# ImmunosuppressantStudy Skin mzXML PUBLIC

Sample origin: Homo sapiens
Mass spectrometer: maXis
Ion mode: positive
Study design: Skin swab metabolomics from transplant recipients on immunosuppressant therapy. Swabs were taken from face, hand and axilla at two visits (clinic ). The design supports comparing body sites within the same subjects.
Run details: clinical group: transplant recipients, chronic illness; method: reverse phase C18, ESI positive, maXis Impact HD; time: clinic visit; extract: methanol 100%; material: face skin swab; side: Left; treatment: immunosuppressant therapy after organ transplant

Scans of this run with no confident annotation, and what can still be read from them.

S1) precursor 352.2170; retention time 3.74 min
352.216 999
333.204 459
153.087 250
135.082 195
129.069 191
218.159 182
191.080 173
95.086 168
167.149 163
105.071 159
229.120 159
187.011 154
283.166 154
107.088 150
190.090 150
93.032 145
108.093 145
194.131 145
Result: By mass alone: 95.086 C7H11+. Formula: undetermined. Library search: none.

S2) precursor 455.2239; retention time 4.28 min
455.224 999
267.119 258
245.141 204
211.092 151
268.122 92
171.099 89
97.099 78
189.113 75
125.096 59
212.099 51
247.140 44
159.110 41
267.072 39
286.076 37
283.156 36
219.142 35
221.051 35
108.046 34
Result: Best ion formula, uncertain: C21H36NaO9+. This scan alone may not settle the call.

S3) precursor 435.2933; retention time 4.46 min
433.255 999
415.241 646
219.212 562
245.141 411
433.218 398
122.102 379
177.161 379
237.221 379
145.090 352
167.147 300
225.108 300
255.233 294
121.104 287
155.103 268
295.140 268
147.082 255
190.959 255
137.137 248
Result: Formula: undetermined. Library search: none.
